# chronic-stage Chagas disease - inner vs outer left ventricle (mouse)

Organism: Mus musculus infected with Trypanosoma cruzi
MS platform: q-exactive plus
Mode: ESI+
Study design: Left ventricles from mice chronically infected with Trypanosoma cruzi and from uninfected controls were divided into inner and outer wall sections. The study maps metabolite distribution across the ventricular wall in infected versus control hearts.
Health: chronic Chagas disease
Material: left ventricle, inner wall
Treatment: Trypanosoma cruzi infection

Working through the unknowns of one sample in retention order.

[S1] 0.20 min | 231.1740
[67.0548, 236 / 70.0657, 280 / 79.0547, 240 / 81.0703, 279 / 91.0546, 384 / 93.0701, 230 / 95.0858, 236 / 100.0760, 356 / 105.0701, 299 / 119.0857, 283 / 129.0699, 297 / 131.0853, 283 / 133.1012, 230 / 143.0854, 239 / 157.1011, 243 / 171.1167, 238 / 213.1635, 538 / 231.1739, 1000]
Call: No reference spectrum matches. No confident formula. Neutral losses: H2O to 213.1635. Fragments with one fitting formula: 157.1011 C12H13+, 131.0853 C10H11+, 129.0699 C10H9+, 119.0857 C9H11+, 105.0701 C8H9+, 91.0546 C7H7+, 81.0703 C6H9+, 79.0547 C6H7+. Possible markers: 91.0546 (benzyl or tropylium).

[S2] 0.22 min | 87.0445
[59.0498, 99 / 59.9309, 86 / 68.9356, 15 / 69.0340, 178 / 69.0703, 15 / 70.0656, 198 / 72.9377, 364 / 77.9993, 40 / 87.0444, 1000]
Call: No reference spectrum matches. No confident formula. Neutral losses: H2O to 69.0340, CO to 59.0498. Fragments with one fitting formula: 69.0340 C4H5O+, 59.0498 C3H7O+.

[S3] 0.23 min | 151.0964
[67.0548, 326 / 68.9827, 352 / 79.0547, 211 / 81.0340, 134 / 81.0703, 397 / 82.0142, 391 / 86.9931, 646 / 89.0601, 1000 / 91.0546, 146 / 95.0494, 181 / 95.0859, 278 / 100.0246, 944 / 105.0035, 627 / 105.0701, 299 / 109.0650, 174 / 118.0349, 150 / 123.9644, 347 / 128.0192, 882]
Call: Tentatively Triethylene glycol, OCCOCCOCCO or a related isomer (C6H14O4, [M+H]+). Some main peaks are unassigned, so the spectrum may be mixed.

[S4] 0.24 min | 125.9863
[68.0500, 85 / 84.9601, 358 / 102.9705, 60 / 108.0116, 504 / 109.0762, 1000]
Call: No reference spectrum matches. No confident formula.

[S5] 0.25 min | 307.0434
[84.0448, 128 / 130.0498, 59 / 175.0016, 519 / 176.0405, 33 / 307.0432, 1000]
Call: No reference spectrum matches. Candidate ion formulas, none certain: C8H12N4O7P+ (score 0.53, explains 70%). The first would be C8H11N4O7P as [M+H]+. Neutral losses: C5H8O4 to 175.0016. Fragments with one fitting formula: 130.0498 C5H8NO3+, 84.0448 C4H6NO+. Possible markers: 84.0448 (glutamate or glutamine fragment).

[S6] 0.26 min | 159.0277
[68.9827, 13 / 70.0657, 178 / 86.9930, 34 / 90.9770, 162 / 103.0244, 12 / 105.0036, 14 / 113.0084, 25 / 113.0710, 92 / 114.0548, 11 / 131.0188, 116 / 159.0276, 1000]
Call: Ion formula probably C5H4N4NaO+. Another ion of the same compound would help confirm this.

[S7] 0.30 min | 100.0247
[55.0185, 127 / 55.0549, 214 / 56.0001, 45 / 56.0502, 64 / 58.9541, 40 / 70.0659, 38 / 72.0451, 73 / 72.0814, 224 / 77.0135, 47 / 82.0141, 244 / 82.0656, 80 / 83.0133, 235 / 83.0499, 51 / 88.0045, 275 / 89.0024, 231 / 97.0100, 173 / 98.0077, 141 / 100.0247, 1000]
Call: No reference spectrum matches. No confident formula. Neutral losses: H2O to 82.0141.

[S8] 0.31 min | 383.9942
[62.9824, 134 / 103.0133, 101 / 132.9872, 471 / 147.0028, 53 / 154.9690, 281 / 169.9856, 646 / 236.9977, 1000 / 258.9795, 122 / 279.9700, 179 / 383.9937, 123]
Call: Likely inorganic or metal-containing ion.
